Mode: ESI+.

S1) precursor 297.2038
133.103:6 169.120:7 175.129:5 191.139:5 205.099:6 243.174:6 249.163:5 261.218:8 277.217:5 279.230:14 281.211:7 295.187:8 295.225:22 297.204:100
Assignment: The ion is C15H30NaO4+. Another ion of the same compound would help confirm this. Observed at 6.0 min.

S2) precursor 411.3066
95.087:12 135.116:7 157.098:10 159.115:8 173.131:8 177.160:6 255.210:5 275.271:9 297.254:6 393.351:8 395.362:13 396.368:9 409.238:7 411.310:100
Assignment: Fragments with one fitting formula: 135.116 C10H15+. Observed at 8.3 min.

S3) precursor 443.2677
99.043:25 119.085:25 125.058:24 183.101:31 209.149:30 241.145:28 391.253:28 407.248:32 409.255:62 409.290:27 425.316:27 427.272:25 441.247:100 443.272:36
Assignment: Losses from the precursor: 2 H2O to 407.248. Fragments with one fitting formula: 119.085 C9H11+. Observed at 4.6 min.

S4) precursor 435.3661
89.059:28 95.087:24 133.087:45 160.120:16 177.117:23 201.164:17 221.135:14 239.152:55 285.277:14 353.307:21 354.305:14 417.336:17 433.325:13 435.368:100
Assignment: Best ion formula, uncertain: C24H51O6+. Observed at 7.7 min.

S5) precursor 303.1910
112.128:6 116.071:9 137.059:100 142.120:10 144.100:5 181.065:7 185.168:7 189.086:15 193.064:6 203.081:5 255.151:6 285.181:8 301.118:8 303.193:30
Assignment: Formula candidates: C14H27N2O5+ (34% of fragment height). The first would be C14H26N2O5 as [M+H]+. Under C14H27N2O5+: main product ions: 285.181 C14H25N2O4+, 189.086 C7H13N2O4+, 137.059 C8H9O2+, 116.071 C5H10NO2+. Observed at 1.5 min.

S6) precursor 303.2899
89.060:32 90.063:6 107.070:100[C4H11O3+] 127.147:5[C9H19+] 142.167:5 301.159:5 303.289:16[precursor]
Assignment: Likely formula C18H38O3 ([M+H]+, ion C18H39O3+). This scan alone may not settle the call. Observed at 7.7 min.
Candidates for C18H38O3 [M+H]+, with the chance of each: 2-(2-tetradecoxyethoxy)ethanol, CCCCCCCCCCCCCCOCCOCCO (0.36); none of these (0.64)

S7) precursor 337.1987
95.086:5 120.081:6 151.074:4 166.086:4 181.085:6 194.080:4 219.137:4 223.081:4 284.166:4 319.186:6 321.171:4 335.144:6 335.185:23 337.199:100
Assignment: Losses from the precursor: H2O to 319.186. Fragments with one fitting formula: 120.081 C8H10N+, 95.086 C7H11+. Often a marker: 120.081 (phenylalanine immonium); isomers are possible. Observed at 3.4 min.

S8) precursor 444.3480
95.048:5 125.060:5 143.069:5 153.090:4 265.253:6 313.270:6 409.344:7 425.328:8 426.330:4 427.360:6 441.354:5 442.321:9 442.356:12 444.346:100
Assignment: Not annotated. Observed at 8.1 min.

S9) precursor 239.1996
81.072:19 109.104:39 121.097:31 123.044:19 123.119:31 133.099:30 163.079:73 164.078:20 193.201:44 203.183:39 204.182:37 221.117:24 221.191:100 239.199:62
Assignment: The ion is C15H27O2+. Some main peaks are unassigned, so the spectrum may be mixed. Observed at 5.8 min.

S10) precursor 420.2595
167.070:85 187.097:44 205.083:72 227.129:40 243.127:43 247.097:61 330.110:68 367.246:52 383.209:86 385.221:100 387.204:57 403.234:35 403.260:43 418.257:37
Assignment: Losses from the precursor: NH3 to 403.234, H2O + NH3 to 385.221. Observed at 4.1 min.

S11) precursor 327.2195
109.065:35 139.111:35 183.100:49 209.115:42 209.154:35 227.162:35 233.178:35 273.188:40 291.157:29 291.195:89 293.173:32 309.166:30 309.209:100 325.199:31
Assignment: Losses from the precursor: H2O to 309.209, 3 H2O to 273.188. Observed at 3.9 min.

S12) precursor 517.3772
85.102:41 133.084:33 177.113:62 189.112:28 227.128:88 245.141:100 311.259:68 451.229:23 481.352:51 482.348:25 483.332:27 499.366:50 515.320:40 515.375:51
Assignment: Losses from the precursor: H2O to 499.366. Fragments with one fitting formula: 85.102 C6H13+. Observed at 6.5 min.

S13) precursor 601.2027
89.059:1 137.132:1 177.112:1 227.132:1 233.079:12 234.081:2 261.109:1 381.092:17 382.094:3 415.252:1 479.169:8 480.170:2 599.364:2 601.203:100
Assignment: Fragments with one fitting formula: 137.132 C10H17+, 89.059 C4H9O2+. Observed at 6.8 min.

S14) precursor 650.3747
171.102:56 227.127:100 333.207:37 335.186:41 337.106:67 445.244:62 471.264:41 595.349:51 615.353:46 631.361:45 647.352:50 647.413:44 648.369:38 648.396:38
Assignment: Not annotated. Observed at 5.3 min.

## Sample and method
Source given for the study: Homo sapiens
Instrument: maXis
Preparation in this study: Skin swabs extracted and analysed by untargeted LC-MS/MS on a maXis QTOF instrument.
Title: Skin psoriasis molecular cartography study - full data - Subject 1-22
